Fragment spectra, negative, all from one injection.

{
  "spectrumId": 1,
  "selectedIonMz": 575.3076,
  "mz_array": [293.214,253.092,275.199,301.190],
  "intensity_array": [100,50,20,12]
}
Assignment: Best ion formula, uncertain: C28H47O12-. A better scan would help confirm this. Observed at 324 s. Collision energy 30.

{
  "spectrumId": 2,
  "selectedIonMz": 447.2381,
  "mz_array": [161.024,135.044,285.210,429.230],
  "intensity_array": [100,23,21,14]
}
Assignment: Ion formula C25H35O7-; adduct and structure open. A better scan would help confirm this. Observed at 325 s. Collision energy 30.
Peaks: 135.044 C8H7O2-; 161.024 C9H5O3-

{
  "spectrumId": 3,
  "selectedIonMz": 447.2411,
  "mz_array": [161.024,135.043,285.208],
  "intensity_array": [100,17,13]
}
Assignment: Ion C25H35O7-, likely [M-H]- of C25H36O7; structure open. A better scan would help confirm this. Observed at 325 s. Collision energy 30.
Peaks: 161.024 C9H5O3-

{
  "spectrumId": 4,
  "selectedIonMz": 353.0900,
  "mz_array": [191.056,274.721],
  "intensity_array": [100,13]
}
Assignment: Likely Chlorogenic Acid, O=C(C=Cc1ccc(O)c(O)c1)OC1CC(O)(C(=O)O)CC(O)C1O (C16H18O9, [M-H]-). A better scan would help confirm this. Observed at 325 s. Collision energy 30.
Peaks: 191.056 C7H11O6- quinate
Ranked candidates for C16H18O9 [M-H]-: Chlorogenic Acid, O=C(C=Cc1ccc(O)c(O)c1)OC1CC(O)(C(=O)O)CC(O)C1O, p=0.77; Cryptochlorogenic acid, O=C(C=Cc1ccc(O)c(O)c1)OC1C(O)CC(O)(C(=O)O)CC1O, p=0.03; something else, p=0.20

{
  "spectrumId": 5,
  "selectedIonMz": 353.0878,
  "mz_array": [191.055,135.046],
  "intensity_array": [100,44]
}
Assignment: Likely Chlorogenic Acid, O=C(C=Cc1ccc(O)c(O)c1)OC1CC(O)(C(=O)O)CC(O)C1O (C16H18O9, [M-H]-). Class: Cinnamic acids and derivatives. Observed at 325 s. Collision energy 30.
Peaks: 191.055 C7H11O6- quinate
Ranked candidates for C16H18O9 [M-H]-: Chlorogenic Acid, O=C(C=Cc1ccc(O)c(O)c1)OC1CC(O)(C(=O)O)CC(O)C1O, p=0.84; Cryptochlorogenic acid, O=C(C=Cc1ccc(O)c(O)c1)OC1C(O)CC(O)(C(=O)O)CC1O, p=0.04; something else, p=0.12

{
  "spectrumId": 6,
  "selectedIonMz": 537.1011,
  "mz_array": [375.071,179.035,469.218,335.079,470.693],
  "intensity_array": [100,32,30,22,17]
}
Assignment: [M+Na-2H]- of C25H24O12; best candidate, uncertain: 3,4-di-O-caffeoylquinic acid, O=C(C=Cc1ccc(O)c(O)c1)OC1CC(O)(C(=O)O)CC(O)C1OC(=O)C=Cc1ccc(O)c(O)c1. This ion alone may not settle the call. Observed at 326 s. Collision energy 30.
Peaks: 179.035 C9H7O4-; 375.071 C18H15O9- (loss of C7H7NaO3)

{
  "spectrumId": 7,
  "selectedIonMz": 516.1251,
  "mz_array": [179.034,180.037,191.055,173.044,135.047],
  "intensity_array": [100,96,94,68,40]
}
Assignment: Ion formula C25H23O12-; adduct and structure open. What was isolated is the M+1 isotope of that ion. Observed at 326 s. Collision energy 30.

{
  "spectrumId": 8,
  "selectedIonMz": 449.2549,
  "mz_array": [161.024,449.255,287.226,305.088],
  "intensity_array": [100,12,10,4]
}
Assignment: Ion C25H37O7-, likely [M-H]- of C25H38O7; structure open. Observed at 328 s. Collision energy 30.
Peaks: 161.024 C9H5O3-; 449.255 C25H37O7- precursor
Ranked candidates for C25H38O7 [M-H]-: O=C(O)CCCCCCCCC(CCCCCCO)OC(=O)C=Cc1ccc(O)c(O)c1 (in silico), p=0.11; something else, p=0.89

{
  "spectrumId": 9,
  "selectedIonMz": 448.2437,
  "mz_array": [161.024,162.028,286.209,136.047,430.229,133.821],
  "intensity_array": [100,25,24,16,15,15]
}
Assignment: Best ion formula, uncertain: C25H35O7-. What was isolated is the M+1 isotope of that ion. Observed at 329 s. Collision energy 30.

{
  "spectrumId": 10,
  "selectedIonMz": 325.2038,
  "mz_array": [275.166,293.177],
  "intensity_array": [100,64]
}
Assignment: Ion formula C18H29O5-; adduct and structure open. Observed at 329 s. Collision energy 30.

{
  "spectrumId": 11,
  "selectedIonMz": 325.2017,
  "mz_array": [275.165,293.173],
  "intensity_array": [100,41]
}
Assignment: Ion formula C18H29O5-; adduct and structure open. Observed at 330 s. Collision energy 30.
Peaks: 275.165 C17H23O3- (loss of CH6O2)

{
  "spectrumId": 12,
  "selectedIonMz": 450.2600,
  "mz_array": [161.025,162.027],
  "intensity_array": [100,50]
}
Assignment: Best ion formula, uncertain: C25H37O7-. What was isolated is the M+1 isotope of that ion. Observed at 331 s. Collision energy 30.

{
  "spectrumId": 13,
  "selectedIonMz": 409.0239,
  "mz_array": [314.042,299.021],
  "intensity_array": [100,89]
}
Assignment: Ion C17H13O10S-, likely [M-H]- of C17H14O10S; structure open. Class: Flavonoids. Observed at 333 s. Collision energy 30.
Peaks: 314.042 C16H10O7-•

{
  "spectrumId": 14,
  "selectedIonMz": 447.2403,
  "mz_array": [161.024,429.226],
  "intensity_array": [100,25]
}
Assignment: Best ion formula, uncertain: C25H35O7-. The spectrum may be mixed. Observed at 335 s. Collision energy 30.
Peaks: 161.024 C9H5O3-

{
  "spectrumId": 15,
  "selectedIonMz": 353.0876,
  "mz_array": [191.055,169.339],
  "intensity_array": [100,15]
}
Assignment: Ion formula C16H17O9-; adduct and structure open. A better scan would help confirm this. Observed at 336 s. Collision energy 30.

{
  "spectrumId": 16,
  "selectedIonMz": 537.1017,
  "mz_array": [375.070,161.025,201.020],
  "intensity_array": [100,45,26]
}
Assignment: Ion formula C25H22NaO12-; adduct and structure open. Class: Organooxygen compounds. This ion alone may not settle the call. Observed at 337 s. Collision energy 30.
Peaks: 161.025 C9H5O3-; 375.070 C16H16NaO9- (loss of C9H6O3)

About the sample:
Sample origin: Ipomoea batatas
Acquired on: Shimadzu LCMS-9030
Run details: material: leaves; method: reversed-phase C18, negative mode, Shimadzu LCMS-9030 qTOF; strain: Bellevue; extract: 80% methanol; sample source: leaves Biological Replication; chromatography: Reversed phase; Shim pack Velox C18 (100 x 2.1 mm, 2.7 um)
Title: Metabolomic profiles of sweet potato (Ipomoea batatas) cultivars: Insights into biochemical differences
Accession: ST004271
